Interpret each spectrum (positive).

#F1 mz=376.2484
83.049 40 C5H7O+
91.054 34 C7H7+
93.070 35 C7H9+
109.065 36 C7H9O+
119.086 35 C9H11+
129.070 81 C10H9+
131.086 64 C10H11+
141.070 37 C11H9+
143.086 38 C11H11+
167.085 31 C13H11+
169.101 74 C13H13+
171.117 35 C13H15+
183.117 39 C14H15+
195.117 61 C15H15+
201.128 70 C14H17O+
209.132 47
211.148 42 C16H19+
239.143 74
247.133 48 C15H19O3+
249.164 48 C19H21+
267.174 100 C19H23O+
295.169 36 C20H23O2+
Interpretation: Likely formula C22H30O4 ([M+NH4]+, ion C22H34NO4+). (p = 0.78). tR 8.1 min.

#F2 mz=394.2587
79.055 41 C6H7+
81.070 47 C6H9+
93.070 53 C7H9+
95.086 52 C7H11+
97.065 82 C6H9O+
101.060 73 C5H9O2+
107.086 60 C8H11+
109.065 71 C7H9O+
109.101 69 C8H13+
119.086 53 C9H11+
121.101 86
123.080 100
131.086 44 C10H11+
133.101 61
137.096 46
161.096 51 C11H13O+
185.133 51 C14H17+
187.112 49 C13H15O+
261.149 54 C16H21O3+
303.159 65
317.175 41 C19H25O4+
331.190 43 C20H27O4+
Interpretation: Ion formula probably C22H36NO5+. (p = 0.88). tR 8.1 min.

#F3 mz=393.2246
95.049 8 C6H7O+
95.086 8 C7H11+
97.065 10 C6H9O+
99.080 11 C6H11O+
101.060 40 C5H9O2+
107.086 8 C8H11+
109.101 12 C8H13+
121.101 37
123.081 34
127.112 9 C8H15O+
139.112 26 C9H15O+
149.024 22 C8H5O3+
149.133 14 C11H17+
150.027 15
151.029 9
151.112 10 C10H15O+
157.122 10 C9H17O2+
161.097 8 C11H13O+
181.084 9 C8H14NaO3+
250.152 21
375.215 8 C20H32NaO5+
393.225 100 C20H34NaO6+ precursor
Interpretation: Likely formula C20H34O6 ([M+Na]+, ion C20H34NaO6+). This ion alone may not settle the call. (p = 0.79). tR 8.1 min.

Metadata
Organism: Pseudo-nitzschia cuspidata
Mass spectrometer: Q Exactive
Sample metadata: treatment: jasmonic acid; method: Q Exactive
Study: 220420 PcuspJA EnvMetabOrbi
Keywords: Ocean
Repository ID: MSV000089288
